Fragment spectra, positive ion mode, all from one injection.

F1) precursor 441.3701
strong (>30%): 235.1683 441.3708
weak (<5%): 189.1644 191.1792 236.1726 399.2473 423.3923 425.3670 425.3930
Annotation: Likely formula C30H48O2 ([M+H]+, ion C30H49O2+). Class: Prenol lipids. A better scan would help confirm this. Observed at 11.3 min.

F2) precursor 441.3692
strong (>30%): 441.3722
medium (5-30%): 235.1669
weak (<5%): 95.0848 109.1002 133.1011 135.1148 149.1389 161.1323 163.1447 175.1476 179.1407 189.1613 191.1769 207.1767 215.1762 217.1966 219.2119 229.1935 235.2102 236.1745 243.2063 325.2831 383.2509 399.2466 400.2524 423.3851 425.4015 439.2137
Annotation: Likely formula C30H48O2 ([M+H]+, ion C30H49O2+). Class: Prenol lipids. A better scan would help confirm this. Observed at 11.3 min.

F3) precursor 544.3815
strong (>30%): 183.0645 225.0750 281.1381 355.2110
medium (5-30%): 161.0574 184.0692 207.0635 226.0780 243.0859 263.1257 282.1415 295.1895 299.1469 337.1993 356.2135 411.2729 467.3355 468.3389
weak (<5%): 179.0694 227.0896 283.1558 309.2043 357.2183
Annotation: Tentative composition C29H54NO8+. Observed at 11.3 min.

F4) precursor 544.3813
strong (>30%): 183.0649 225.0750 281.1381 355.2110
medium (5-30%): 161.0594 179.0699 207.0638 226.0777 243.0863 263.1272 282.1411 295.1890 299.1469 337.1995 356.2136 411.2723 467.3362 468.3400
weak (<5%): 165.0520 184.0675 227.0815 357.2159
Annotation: Tentative composition C29H54NO8+. Observed at 11.3 min.

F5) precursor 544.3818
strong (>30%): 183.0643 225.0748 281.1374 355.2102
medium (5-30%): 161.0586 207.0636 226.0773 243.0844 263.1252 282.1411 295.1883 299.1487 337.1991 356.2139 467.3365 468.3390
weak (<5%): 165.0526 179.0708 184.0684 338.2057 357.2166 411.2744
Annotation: Tentative composition C29H54NO8+. Observed at 11.3 min.

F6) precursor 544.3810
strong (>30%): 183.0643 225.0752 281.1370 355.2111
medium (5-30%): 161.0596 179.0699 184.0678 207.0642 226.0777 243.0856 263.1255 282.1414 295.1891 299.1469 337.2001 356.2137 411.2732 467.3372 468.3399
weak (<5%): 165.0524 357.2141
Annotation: Tentative composition C29H54NO8+. Observed at 11.3 min.

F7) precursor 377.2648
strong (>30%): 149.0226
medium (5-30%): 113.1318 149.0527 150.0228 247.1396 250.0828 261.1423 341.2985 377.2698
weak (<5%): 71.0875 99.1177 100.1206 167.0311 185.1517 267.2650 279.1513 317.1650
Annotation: Tentative composition C23H37O4+. Observed at 11.4 min.
Structure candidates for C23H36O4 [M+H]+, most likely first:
2-O-decyl 1-O-pentyl benzene-1,2-dicarboxylate, CCCCCCCCCCOC(=O)c1ccccc1C(=O)OCCCCC 0.05
2-pentadecoxycarbonylbenzoic acid, CCCCCCCCCCCCCCCOC(=O)c1ccccc1C(=O)O 0.04
CCCCC(CC)COC(=O)c1ccccc1C(=O)OC(CC)CCCC 0.03
1-O-heptyl 2-O-(6-methylheptyl) benzene-1,2-dicarboxylate, CCCCCCCOC(=O)c1ccccc1C(=O)OCCCCCC(C)C 0.03
other 0.85

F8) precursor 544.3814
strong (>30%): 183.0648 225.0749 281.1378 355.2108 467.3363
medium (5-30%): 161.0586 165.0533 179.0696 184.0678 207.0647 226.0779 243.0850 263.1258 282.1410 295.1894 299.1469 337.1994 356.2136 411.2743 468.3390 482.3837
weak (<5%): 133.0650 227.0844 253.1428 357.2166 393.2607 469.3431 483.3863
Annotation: Tentative composition C29H54NO8+. Observed at 11.4 min.

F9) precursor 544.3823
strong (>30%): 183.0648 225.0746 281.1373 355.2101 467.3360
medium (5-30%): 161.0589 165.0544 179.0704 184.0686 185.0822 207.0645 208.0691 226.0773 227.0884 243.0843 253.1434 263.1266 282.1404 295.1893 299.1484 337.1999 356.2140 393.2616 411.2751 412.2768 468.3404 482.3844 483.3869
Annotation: Tentative composition C29H54NO8+. Observed at 11.4 min.

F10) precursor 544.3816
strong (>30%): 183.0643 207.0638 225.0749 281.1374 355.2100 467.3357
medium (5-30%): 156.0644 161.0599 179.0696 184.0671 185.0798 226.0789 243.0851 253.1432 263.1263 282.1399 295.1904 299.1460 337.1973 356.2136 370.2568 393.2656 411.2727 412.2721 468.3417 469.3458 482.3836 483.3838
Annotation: Tentative composition C29H54NO8+. Observed at 11.4 min.

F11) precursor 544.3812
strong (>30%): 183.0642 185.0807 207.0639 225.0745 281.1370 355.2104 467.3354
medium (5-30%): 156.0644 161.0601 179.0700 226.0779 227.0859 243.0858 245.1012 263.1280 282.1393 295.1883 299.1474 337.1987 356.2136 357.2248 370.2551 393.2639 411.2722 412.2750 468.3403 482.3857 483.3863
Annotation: Tentative composition C29H54NO8+. Observed at 11.4 min.

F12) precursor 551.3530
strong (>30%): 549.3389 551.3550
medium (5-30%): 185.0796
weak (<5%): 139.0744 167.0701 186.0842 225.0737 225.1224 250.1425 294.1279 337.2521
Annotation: Tentative composition C29H52NaO8+. This ion alone may not settle the call. Observed at 11.4 min.

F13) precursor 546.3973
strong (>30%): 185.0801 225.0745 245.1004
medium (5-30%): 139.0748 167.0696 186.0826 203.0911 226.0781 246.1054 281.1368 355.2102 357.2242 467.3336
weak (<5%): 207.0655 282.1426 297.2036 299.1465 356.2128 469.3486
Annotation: Likely formula C29H52O8 ([M+NH4]+, ion C29H56NO8+). Observed at 11.5 min.

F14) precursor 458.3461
strong (>30%): 157.0483 181.0487 199.0589 255.1217 311.1842
medium (5-30%): 109.0655 141.0538 159.0634 182.0513 256.1247 269.1728 271.1886 312.1871 367.2453 441.3195 442.3241
weak (<5%): 139.0400 153.0544 200.0616 270.1755 381.2991 423.3635 441.3738
Annotation: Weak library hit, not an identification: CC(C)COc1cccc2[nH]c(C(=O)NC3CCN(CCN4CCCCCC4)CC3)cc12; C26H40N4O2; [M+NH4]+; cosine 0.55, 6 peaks. Precursor loses NH3 to 441.3195. Observed at 11.5 min.

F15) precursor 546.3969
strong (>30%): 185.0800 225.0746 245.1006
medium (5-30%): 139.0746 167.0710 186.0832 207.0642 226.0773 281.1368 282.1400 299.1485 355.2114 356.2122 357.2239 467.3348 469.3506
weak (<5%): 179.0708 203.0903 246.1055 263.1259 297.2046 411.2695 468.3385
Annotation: Likely formula C29H52O8 ([M+NH4]+, ion C29H56NO8+). Observed at 11.5 min.

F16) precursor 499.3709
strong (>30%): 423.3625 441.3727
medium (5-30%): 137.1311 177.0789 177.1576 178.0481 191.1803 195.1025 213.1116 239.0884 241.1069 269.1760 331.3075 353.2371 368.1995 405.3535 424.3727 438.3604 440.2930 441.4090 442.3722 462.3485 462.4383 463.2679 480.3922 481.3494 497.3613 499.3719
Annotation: Tentative composition C30H52NaO4+. This ion alone may not settle the call. Observed at 11.5 min.

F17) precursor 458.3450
strong (>30%): 157.0488 181.0490 199.0585 255.1216 311.1841
medium (5-30%): 109.0650 141.0544 159.0645 182.0517 256.1252 269.1731 271.1886 312.1873 367.2465 441.3193
weak (<5%): 200.0629 270.1750 381.3006 442.3251
Annotation: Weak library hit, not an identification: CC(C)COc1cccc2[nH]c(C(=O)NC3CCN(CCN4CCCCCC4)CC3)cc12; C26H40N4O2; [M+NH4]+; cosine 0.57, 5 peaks. Precursor loses NH3 to 441.3193. Observed at 11.5 min.

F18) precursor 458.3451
strong (>30%): 181.0489 255.1217 311.1836
medium (5-30%): 109.0646 141.0536 157.0489 159.0643 182.0520 199.0593 256.1248 269.1727 271.1888 312.1870 367.2462 441.3191
weak (<5%): 200.0623 381.2960 442.3241 443.3358
Annotation: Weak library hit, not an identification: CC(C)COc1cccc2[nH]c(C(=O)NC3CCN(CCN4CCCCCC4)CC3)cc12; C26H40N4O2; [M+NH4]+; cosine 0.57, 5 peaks. Precursor loses NH3 to 441.3191. Observed at 11.5 min.

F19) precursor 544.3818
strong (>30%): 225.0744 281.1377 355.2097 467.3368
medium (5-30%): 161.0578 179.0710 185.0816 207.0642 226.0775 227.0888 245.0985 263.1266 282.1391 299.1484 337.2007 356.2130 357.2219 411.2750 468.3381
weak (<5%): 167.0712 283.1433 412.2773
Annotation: Tentative composition C29H54NO8+. Observed at 11.5 min.

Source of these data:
Sample origin: Euphorbia fiherenensis
MS platform: Maxis II q-TOF
Preparation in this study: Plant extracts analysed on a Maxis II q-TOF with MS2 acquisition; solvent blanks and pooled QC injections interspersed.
Material: trunk
Title: Various plant parts
